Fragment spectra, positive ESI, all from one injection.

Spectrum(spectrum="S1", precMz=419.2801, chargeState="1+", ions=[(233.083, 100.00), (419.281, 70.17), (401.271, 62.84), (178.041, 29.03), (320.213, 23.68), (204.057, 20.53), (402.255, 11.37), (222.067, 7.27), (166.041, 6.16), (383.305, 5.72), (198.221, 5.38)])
Tentative formulas, best first: C25H40ClN2O+ (97% of fragment height). Top candidate: [M+H]+ of C25H39ClN2O. Under C25H40ClN2O+: assigned ions: 402.255 C25H37ClNO+, 401.271 C25H38ClN2+, 383.305 C25H39N2O+, 320.213 C20H31ClN+, 233.083 C13H14ClN2+, 222.067 C12H13ClNO+, 204.057 C12H11ClN+, 198.221 C13H28N+, 178.041 C10H9ClN+, 166.041 C9H9ClN+. Mass differences fit NH3 to 402.255, H2O to 401.271. Retention time: 27.6 min.

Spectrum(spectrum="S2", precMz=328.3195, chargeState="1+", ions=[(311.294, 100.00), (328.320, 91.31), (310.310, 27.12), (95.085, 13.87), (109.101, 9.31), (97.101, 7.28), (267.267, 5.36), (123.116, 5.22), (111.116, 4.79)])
Likely NAE 18:0, CCCCCCCCCCCCCCCCCC(=O)NCCO or a close isomer (C20H41NO2, [M+H]+). Likely class: Organonitrogen compounds. (p = 0.70). Retention time: 27.7 min.
Fragment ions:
  m/z 95.085 C7H11+
  m/z 97.101 C7H13+
  m/z 109.101 C8H13+
  m/z 111.116 C8H15+
  m/z 123.116 C9H15+
  m/z 267.267 C18H35O+ loss of C2H7NO
  m/z 310.310 C20H40NO+ loss of H2O
  m/z 311.294 C20H39O2+ loss of NH3
  m/z 328.320 precursor
Structure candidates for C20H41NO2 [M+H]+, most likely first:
  NAE 18:0, CCCCCCCCCCCCCCCCCC(=O)NCCO (0.70)
  something else (0.30)

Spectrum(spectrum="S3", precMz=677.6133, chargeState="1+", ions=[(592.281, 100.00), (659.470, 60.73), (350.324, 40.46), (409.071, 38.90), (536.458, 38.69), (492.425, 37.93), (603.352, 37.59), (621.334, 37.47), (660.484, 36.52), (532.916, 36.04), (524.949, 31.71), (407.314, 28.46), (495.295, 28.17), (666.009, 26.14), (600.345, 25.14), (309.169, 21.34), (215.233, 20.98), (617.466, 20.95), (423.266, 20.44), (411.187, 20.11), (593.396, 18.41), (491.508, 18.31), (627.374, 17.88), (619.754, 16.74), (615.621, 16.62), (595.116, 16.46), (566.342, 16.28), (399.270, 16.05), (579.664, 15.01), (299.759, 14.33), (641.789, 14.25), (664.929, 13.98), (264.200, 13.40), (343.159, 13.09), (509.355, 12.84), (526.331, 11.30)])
Composition C40H82N2NaO4+; not identified further. Another ion of the same compound would help confirm this. Retention time: 27.7 min.

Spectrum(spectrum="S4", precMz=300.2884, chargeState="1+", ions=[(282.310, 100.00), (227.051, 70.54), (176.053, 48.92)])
Composition C18H38NO2+; not identified further. Retention time: 27.7 min.

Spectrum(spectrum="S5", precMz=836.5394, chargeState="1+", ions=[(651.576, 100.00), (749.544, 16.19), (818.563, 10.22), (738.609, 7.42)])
Tentative composition C46H79NO10P+. A better scan would help confirm this. Retention time: 28.1 min.

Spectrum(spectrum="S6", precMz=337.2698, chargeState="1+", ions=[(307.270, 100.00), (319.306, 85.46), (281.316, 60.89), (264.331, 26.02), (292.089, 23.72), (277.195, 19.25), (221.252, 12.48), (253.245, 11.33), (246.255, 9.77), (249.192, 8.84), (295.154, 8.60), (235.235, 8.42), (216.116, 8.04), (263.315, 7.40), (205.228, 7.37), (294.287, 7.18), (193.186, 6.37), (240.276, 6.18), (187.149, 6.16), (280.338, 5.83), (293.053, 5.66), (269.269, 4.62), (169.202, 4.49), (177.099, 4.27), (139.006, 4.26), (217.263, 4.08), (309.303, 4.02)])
Tentative composition C19H38NaO3+. Another ion of the same compound would help confirm this. Some main peaks are unassigned, so the spectrum may be mixed. Retention time: 28.2 min.

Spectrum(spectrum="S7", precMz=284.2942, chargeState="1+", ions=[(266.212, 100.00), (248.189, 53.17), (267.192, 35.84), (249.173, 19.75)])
Tentative composition C18H38NO+. Some main peaks are unassigned, so the spectrum may be mixed. Retention time: 28.2 min.

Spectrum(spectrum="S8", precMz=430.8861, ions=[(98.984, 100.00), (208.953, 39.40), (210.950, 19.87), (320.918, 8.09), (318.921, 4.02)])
Likely inorganic or metal-containing ion. (p = 0.80). Retention time: 28.4 min.

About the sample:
Organism: Mus musculus
Mass spectrometer: LTQ Orbitrap Velos
Study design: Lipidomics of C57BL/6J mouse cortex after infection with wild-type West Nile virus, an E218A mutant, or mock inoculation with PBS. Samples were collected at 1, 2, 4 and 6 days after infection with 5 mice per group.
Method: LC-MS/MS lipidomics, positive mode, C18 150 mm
Strain: C57BL/6J
Material: brain cortex
Extract: MPLEx chloroform/methanol, lipid phase
Time: 4 days
Treatment: wild-type West Nile virus
Project: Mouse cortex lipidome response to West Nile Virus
